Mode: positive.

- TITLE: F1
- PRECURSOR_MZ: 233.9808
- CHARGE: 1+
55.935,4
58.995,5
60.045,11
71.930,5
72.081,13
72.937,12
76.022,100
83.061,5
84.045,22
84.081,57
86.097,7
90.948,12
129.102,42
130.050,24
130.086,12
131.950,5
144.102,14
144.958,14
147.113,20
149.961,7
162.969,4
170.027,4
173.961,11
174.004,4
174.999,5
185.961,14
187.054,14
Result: No confident formula. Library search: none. RT 15 s.

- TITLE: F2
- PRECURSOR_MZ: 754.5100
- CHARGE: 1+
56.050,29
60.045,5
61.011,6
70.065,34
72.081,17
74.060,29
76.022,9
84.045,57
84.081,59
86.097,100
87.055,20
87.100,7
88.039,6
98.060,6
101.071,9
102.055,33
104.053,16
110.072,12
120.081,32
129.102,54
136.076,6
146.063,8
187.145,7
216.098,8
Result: By mass alone: 136.076 C8H10NO+, 129.102 C6H13N2O+, 120.081 C8H10N+, 110.072 C5H8N3+, 102.055 C4H8NO2+, 101.071 C4H9N2O+, 98.060 C5H8NO+, 88.039 C3H6NO2+, 87.055 C3H7N2O+, 86.097 C5H12N+, 84.081 C5H10N+, 84.045 C4H6NO+, 74.060 C3H8NO+, 72.081 C4H10N+, 70.065 C4H8N+, 60.045 C2H6NO+, 56.050 C3H6N+. No confident formula. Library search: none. RT 240 s.

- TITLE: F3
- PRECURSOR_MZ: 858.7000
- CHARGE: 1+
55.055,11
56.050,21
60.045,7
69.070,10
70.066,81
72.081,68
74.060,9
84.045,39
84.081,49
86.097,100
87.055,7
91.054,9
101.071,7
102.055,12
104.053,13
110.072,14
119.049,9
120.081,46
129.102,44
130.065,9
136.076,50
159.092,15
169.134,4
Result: By mass alone: 159.092 C10H11N2+, 136.076 C8H10NO+, 130.065 C9H8N+, 129.102 C6H13N2O+, 120.081 C8H10N+, 110.072 C5H8N3+, 102.055 C4H8NO2+, 101.071 C4H9N2O+, 91.054 C7H7+, 87.055 C3H7N2O+, 86.097 C5H12N+, 84.081 C5H10N+, 84.045 C4H6NO+, 74.060 C3H8NO+, 72.081 C4H10N+, 70.066 C4H8N+, 69.070 C5H9+, 60.045 C2H6NO+, 56.050 C3H6N+, 55.055 C4H7+. No confident formula. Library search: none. RT 281 s.

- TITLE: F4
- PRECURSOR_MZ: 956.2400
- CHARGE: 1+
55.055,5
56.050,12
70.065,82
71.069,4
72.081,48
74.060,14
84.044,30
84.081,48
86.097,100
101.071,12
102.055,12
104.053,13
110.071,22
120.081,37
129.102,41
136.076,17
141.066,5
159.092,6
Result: By mass alone: 159.092 C10H11N2+, 141.066 C6H9N2O2+, 136.076 C8H10NO+, 129.102 C6H13N2O+, 120.081 C8H10N+, 110.071 C5H8N3+, 102.055 C4H8NO2+, 101.071 C4H9N2O+, 86.097 C5H12N+, 84.081 C5H10N+, 84.044 C4H6NO+, 74.060 C3H8NO+, 72.081 C4H10N+, 70.065 C4H8N+, 56.050 C3H6N+, 55.055 C4H7+. No confident formula. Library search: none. RT 303 s.

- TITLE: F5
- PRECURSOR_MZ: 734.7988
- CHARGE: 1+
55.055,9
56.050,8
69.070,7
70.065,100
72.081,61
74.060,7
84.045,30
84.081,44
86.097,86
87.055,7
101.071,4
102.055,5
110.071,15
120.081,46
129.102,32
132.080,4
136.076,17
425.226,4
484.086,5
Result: By mass alone: 136.076 C8H10NO+, 129.102 C6H13N2O+, 120.081 C8H10N+, 110.071 C5H8N3+, 102.055 C4H8NO2+, 87.055 C3H7N2O+, 86.097 C5H12N+, 84.081 C5H10N+, 84.045 C4H6NO+, 74.060 C3H8NO+, 72.081 C4H10N+, 70.065 C4H8N+, 69.070 C5H9+, 56.050 C3H6N+, 55.055 C4H7+. No confident formula. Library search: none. RT 303 s.

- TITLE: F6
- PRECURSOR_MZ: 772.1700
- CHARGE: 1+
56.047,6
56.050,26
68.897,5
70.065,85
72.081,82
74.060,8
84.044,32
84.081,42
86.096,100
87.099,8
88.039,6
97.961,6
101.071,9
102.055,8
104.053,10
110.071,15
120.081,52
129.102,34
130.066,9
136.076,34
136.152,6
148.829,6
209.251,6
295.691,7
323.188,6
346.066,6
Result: By mass alone: 136.076 C8H10NO+, 129.102 C6H13N2O+, 120.081 C8H10N+, 110.071 C5H8N3+, 102.055 C4H8NO2+, 101.071 C4H9N2O+, 88.039 C3H6NO2+, 86.096 C5H12N+, 84.081 C5H10N+, 84.044 C4H6NO+, 74.060 C3H8NO+, 72.081 C4H10N+, 70.065 C4H8N+, 56.050 C3H6N+. No confident formula. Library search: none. RT 324 s.

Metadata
Organism: Mus musculus
Instrument: Q Exactive
Extract: methanol-water (1:1)
Method: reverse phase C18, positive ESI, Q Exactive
Project: ABX 3D Mouse Plates 1-16
